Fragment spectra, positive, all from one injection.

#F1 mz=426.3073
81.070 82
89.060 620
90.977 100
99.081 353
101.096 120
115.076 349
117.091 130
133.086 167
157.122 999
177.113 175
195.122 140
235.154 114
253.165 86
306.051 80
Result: Fragments with one fitting formula: 115.076 C6H11O2+, 101.096 C6H13O+, 99.081 C6H11O+, 89.060 C4H9O2+, 81.070 C6H9+. Possible markers: 89.060 (polyethylene glycol unit). No confident formula. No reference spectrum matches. tR 303 s.

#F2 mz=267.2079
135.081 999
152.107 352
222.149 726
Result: Ranked ion formulas (unconfirmed): C15H27N2O2+ (score 0.42, explains 87%). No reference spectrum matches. tR 305 s.

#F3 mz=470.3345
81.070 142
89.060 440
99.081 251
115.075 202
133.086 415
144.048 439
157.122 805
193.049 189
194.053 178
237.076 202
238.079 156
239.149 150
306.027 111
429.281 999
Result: Fragments with one fitting formula: 99.081 C6H11O+, 89.060 C4H9O2+, 81.070 C6H9+. Possible markers: 89.060 (polyethylene glycol unit). No confident formula. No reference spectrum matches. tR 307 s.

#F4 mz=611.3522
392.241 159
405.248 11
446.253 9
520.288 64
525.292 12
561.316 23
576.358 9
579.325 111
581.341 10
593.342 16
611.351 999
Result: Losses from the precursor: CH4O to 579.325, C3H9NO2 to 520.288. Ranked ion formulas (unconfirmed): C31H51N2O10+ (score 0.20, explains 95%). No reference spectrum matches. tR 308 s.

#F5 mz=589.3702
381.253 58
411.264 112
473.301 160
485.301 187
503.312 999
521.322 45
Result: Ranked ion formulas (unconfirmed): C29H53N2O10+ (score 0.09, explains 95%). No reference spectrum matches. tR 309 s.

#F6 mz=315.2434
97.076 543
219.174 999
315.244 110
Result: Tentative composition C20H31N2O+. tR 309 s.
Peak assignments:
- 97.076 C5H9N2+
- 219.174 C15H23O+ (loss of C5H8N2)
- 315.244 C20H31N2O+ (precursor)

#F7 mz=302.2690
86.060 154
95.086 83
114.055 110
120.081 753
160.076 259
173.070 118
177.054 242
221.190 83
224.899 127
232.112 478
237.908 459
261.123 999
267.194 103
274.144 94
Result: Fragments with one fitting formula: 95.086 C7H11+, 86.060 C4H8NO+. No confident formula. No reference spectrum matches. tR 311 s.

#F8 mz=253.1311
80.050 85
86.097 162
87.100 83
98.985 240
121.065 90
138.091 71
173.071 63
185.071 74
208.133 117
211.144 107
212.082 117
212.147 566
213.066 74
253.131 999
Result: Fragments with one fitting formula: 121.065 C8H9O+, 86.097 C5H12N+, 80.050 C5H6N+. Possible markers: 86.097 (leucine or isoleucine immonium). No confident formula. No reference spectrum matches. tR 312 s.

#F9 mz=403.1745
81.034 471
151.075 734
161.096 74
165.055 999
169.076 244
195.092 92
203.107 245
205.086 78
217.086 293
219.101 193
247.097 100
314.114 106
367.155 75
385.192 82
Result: Tentatively Magnone a, COc1ccc(C(=O)C2COC(c3ccc(OC)c(OC)c3)C2CO)cc1OC or a related isomer (C22H26O7, [M+H]+). Class: Furanoid lignans. tR 316 s.
Structure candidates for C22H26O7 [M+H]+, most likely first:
- Magnone a, COc1ccc(C(=O)C2COC(c3ccc(OC)c(OC)c3)C2CO)cc1OC 0.33
- other 0.67
Peak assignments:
- 81.034 C5H5O+
- 151.075 C9H11O2+
- 161.096 C11H13O+
- 165.055 C9H9O3+
- 203.107 C13H15O2+
- 205.086 C12H13O3+ (loss of C10H14O4)
- 217.086 C13H13O3+ (loss of C9H14O4)
- 219.101 C13H15O3+ (loss of C9H12O4)
- 247.097 C14H15O4+ (loss of C8H12O3)
- 314.114 C18H18O5+•
- 367.155 C22H23O5+ (loss of 2 H2O)

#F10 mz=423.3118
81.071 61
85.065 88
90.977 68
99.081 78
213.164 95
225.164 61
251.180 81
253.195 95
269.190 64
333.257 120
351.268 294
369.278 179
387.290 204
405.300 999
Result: Tentative composition C25H43O5+. tR 316 s.
Structure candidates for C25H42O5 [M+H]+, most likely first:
- 7-Methyl-cholic acid, CC(CCC(=O)O)C1CCC2C3C(CC(O)C12C)C1(C)CCC(O)CC1CC3(C)O 0.07
- COC(=O)CCC(C)C1CCC2(O)C3CC(O)C4CC(O)CCC4(C)C3CCC12C 0.07
- COC(=O)CCC(C)C1CCC2(O)C3C(O)CC4CC(O)CCC4(C)C3CCC12C 0.03
- other 0.83
Peak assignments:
- 81.071 C6H9+
- 85.065 C5H9O+
- 99.081 C6H11O+
- 213.164 C16H21+
- 225.164 C17H21+ (loss of C8H22O5)
- 333.257 C25H33+ (loss of H10O5)
- 351.268 C25H35O+ (loss of H8O4)
- 369.278 C25H37O2+ (loss of 3 H2O)
- 387.290 C25H39O3+ (loss of 2 H2O)
- 405.300 C25H41O4+ (loss of H2O)

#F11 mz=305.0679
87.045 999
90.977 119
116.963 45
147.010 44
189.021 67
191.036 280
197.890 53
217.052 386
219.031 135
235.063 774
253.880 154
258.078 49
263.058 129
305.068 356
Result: Reads as iron adduct ion (FeC11H21O6+). tR 317 s.

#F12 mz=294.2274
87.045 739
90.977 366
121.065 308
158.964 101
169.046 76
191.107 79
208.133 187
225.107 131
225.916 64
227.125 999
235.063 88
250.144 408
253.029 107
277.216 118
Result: Fragments with one fitting formula: 87.045 C4H7O2+. No confident formula. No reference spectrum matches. tR 317 s.

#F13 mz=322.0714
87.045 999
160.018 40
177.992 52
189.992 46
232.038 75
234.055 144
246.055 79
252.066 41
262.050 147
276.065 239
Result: Losses from the precursor: CH2O2 to 276.065, C2H4O2 to 262.050. Ranked ion formulas (unconfirmed): C18H12NO5+ (score 0.82, explains 86%); C10H16N3O7S+ (score 0.11, explains 97%). Top candidate: [M+H]+ of C18H11NO5. Under C18H12NO5+: peaks explained: 276.065 C17H10NO3+, 252.066 C15H10NO3+, 234.055 C15H8NO2+. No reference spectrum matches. tR 318 s.

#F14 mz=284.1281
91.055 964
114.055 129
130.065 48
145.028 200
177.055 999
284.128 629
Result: Likely N-benzyl-3-(4-hydroxy-3-methoxyphenyl)prop-2-enamide, COc1cc(C=CC(=O)NCc2ccccc2)ccc1O (C17H17NO3, [M+H]+). Class: Cinnamic acids and derivatives. tR 320 s.
Structure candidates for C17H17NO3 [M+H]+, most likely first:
- N-benzyl-3-(4-hydroxy-3-methoxyphenyl)prop-2-enamide, COc1cc(C=CC(=O)NCc2ccccc2)ccc1O 0.83
- other 0.17
Peak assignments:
- 91.055 C7H7+ benzyl/tropylium
- 114.055 C5H8NO2+ (loss of C12H10O)
- 130.065 C9H8N+ (loss of C8H10O3)
- 145.028 C9H5O2+ (loss of C8H13NO)
- 177.055 C10H9O3+ feruloyl acylium
- 284.128 C17H18NO3+ (precursor)

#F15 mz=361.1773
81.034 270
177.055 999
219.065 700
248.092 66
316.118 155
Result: Tentative composition C19H25N2O5+. tR 321 s.
Peak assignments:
- 81.034 C5H5O+
- 177.055 C10H9O3+ (loss of C9H16N2O2)
- 219.065 C12H11O4+ (loss of C7H14N2O)
- 248.092 C13H14NO4+ (loss of C6H11NO)
- 316.118 C17H18NO5+ (loss of C2H7N)

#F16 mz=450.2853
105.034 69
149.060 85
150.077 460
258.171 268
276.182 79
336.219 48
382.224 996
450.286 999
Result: Likely formula C25H39NO6 ([M+H]+, ion C25H40NO6+). A better scan would help confirm this. tR 322 s.
Peak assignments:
- 105.034 C7H5O+
- 149.060 C9H9O2+
- 258.171 C13H24NO4+ (loss of C12H16O2)
- 276.182 C13H26NO5+ (loss of C12H14O)
- 336.219 C19H30NO4+ (loss of C6H10O2)
- 382.224 C20H32NO6+ (loss of C5H8)
- 450.286 C25H40NO6+ (precursor)

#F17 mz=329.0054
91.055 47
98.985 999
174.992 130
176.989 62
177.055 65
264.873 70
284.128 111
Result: Likely inorganic or metal-containing ion. tR 322 s.

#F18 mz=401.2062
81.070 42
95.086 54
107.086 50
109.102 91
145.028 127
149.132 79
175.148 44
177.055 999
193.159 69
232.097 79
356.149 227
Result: Likely formula C22H28N2O5 ([M+H]+, ion C22H29N2O5+). tR 323 s.
Peak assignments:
- 81.070 C6H9+
- 95.086 C7H11+
- 107.086 C8H11+
- 109.102 C8H13+
- 145.028 C9H5O2+
- 149.132 C11H17+
- 175.148 C13H19+
- 177.055 C10H9O3+
- 193.159 C13H21O+
- 232.097 C13H14NO3+ (loss of C9H15NO2)
- 356.149 C20H22NO5+ (loss of C2H7N)

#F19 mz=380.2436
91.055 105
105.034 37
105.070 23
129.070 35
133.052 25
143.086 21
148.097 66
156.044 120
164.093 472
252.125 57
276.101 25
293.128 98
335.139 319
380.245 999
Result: Fragments with one fitting formula: 148.097 C6H14NO3+, 129.070 C10H9+, 91.055 C7H7+. Possible markers: 91.055 (benzyl or tropylium). No confident formula. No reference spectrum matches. tR 323 s.

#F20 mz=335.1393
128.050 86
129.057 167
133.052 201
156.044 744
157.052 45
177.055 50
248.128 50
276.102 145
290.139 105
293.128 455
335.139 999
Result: Tentative composition C20H19N2O3+. tR 324 s.
Peak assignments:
- 128.050 C9H6N+
- 129.057 C9H7N+•
- 133.052 C8H7NO+•
- 156.044 C10H6NO+ (loss of C10H13NO2)
- 177.055 C10H9O3+ (loss of C10H10N2)
- 276.102 C18H14NO2+ (loss of C2H5NO)
- 293.128 C18H17N2O2+ (loss of C2H2O)
- 335.139 C20H19N2O3+ (precursor)

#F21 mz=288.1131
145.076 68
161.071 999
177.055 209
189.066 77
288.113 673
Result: Tentative composition C18H14N3O+. tR 325 s.
Peak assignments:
- 145.076 C9H9N2+ (loss of C9H5NO)
- 161.071 C9H9N2O+ (loss of C9H5N)
- 288.113 C18H14N3O+ (precursor)

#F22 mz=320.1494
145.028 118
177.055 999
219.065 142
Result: Tentative composition C17H22NO5+. Class: Cinnamic acids and derivatives. tR 328 s.
Peak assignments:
- 145.028 C9H5O2+ (loss of C8H17NO3)
- 177.055 C10H9O3+ (loss of C7H13NO2)
- 219.065 C12H11O4+ (loss of C5H11NO)

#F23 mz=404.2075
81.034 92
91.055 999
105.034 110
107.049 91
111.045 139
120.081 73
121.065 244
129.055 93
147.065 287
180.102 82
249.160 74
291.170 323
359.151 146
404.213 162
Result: Tentative composition C22H30NO6+. tR 329 s.
Peak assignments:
- 81.034 C5H5O+
- 91.055 C7H7+
- 105.034 C7H5O+
- 107.049 C7H7O+
- 111.045 C6H7O2+
- 121.065 C8H9O+
- 129.055 C6H9O3+
- 147.065 C6H11O4+
- 180.102 C10H14NO2+
- 359.151 C20H23O6+ (loss of C2H7N)

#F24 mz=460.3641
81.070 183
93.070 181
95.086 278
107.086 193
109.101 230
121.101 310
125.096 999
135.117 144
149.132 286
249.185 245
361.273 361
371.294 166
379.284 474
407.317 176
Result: Ranked ion formulas (unconfirmed): C25H50NO6+ (score 0.78, explains 100%). Under C25H50NO6+: fragment formulas: 407.317 C25H43O4+, 379.284 C23H39O4+, 371.294 C25H39O2+, 361.273 C23H37O3+, 249.185 C16H25O2+, 149.132 C11H17+, 135.117 C10H15+, 125.096 C8H13O+, 121.101 C9H13+, 109.101 C8H13+, 107.086 C8H11+, 95.086 C7H11+, 93.070 C7H9+, 81.070 C6H9+. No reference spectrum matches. tR 329 s.

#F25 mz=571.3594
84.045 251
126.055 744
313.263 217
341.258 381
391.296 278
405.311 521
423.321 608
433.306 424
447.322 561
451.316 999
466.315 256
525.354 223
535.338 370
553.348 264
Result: Tentative composition C29H51N2O9+. tR 330 s.
Peak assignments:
- 84.045 C4H6NO+
- 126.055 C6H8NO2+
- 313.263 C21H33N2+
- 391.296 C23H39N2O3+ (loss of C6H12O6)
- 405.311 C24H41N2O3+ (loss of C5H10O6)
- 423.321 C24H43N2O4+ (loss of C5H8O5)
- 433.306 C25H41N2O4+ (loss of C4H10O5)
- 447.322 C26H43N2O4+ (loss of C3H8O5)
- 451.316 C25H43N2O5+ (loss of C4H8O4)
- 466.315 C26H44NO6+ (loss of C3H7NO3)
- 525.354 C28H49N2O7+ (loss of CH2O2)
- 535.338 C29H47N2O7+ (loss of 2 H2O)
- 553.348 C29H49N2O8+ (loss of H2O)

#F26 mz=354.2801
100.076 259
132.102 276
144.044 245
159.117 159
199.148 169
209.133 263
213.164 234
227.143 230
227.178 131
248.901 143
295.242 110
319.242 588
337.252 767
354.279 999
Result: [M+H-2H2O]+ of C24H39NO3; best candidate, uncertain: CC(CCC(N)=O)C1CCC2=C3CCC4CC(O)CCC4(C)C3CC(O)C21C. Class: Steroids and steroid derivatives. tR 330 s.
Structure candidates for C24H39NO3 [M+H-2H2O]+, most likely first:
- CC(CCC(N)=O)C1CCC2=C3CCC4CC(O)CCC4(C)C3CC(O)C21C 0.64
- CC(CCC(N)=O)C1CCC2C3C(=O)CC4CC(O)CCC4(C)C3CCC12C 0.04
- other 0.32
Peak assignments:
- 100.076 C5H10NO+
- 144.044 C9H6NO+
- 159.117 C12H15+ (loss of C12H21NO)
- 199.148 C15H19+ (loss of C9H17NO)
- 209.133 C16H17+ (loss of C8H19NO)
- 213.164 C16H21+ (loss of C8H15NO)
- 227.143 C16H19O+ (loss of C8H17N)
- 227.178 C17H23+ (loss of C7H13NO)
- 295.242 C22H31+ (loss of C2H5NO)
- 319.242 C24H31+ (loss of H2O + NH3)
- 337.252 C24H33O+ (loss of NH3)
- 354.279 C24H36NO+ (precursor)

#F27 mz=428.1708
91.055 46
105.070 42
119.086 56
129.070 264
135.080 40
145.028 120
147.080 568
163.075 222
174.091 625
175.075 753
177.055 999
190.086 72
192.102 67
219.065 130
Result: Tentative composition C23H26NO7+. tR 330 s.
Peak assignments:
- 91.055 C7H7+
- 105.070 C8H9+
- 119.086 C9H11+
- 129.070 C10H9+
- 135.080 C9H11O+
- 145.028 C9H5O2+
- 147.080 C10H11O+
- 163.075 C10H11O2+
- 174.091 C11H12NO+
- 175.075 C11H11O2+
- 177.055 C10H9O3+
- 190.086 C11H12NO2+
- 192.102 C11H14NO2+
- 219.065 C12H11O4+

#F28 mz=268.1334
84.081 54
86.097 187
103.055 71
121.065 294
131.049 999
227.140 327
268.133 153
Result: [M+H]+ of C17H17NO2; best candidate, uncertain: N-trans-cinnamoyltyramine, O=C(C=Cc1ccccc1)NCCc1ccc(O)cc1. Class: Cinnamic acids and derivatives. tR 331 s.
Structure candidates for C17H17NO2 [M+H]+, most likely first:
- N-trans-cinnamoyltyramine, O=C(C=Cc1ccccc1)NCCc1ccc(O)cc1 0.69
- other 0.31
Peak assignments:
- 84.081 C5H10N+ (loss of C12H8O2)
- 86.097 C5H12N+ (loss of C12H6O2)
- 103.055 C8H7+ (loss of C9H11NO2)
- 121.065 C8H9O+ (loss of C9H9NO)
- 131.049 C9H7O+ (loss of C8H11NO)
- 268.133 C17H18NO2+ (precursor)

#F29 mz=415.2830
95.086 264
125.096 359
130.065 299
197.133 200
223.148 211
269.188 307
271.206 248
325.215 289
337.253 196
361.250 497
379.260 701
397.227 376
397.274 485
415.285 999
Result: Tentative composition C26H39O4+. tR 335 s.
Peak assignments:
- 95.086 C7H11+
- 125.096 C8H13O+
- 197.133 C15H17+
- 223.148 C17H19+ (loss of C9H20O4)
- 271.206 C19H27O+ (loss of C7H12O3)
- 325.215 C22H29O2+ (loss of C4H10O2)
- 337.253 C24H33O+ (loss of C2H6O3)
- 397.274 C26H37O3+ (loss of H2O)
- 415.285 C26H39O4+ (precursor)

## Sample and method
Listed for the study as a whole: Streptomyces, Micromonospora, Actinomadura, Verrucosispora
Mass spectrometer: Q Exactive
Preparation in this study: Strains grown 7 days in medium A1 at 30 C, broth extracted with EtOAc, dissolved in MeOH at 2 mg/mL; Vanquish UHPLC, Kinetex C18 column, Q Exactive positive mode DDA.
This injection: extract: ethyl acetate; method: Q Exactive, C18, positive mode; strain: PTE-012; medium: medium A1; material: bacterial culture crude extract; time: 7 days
Data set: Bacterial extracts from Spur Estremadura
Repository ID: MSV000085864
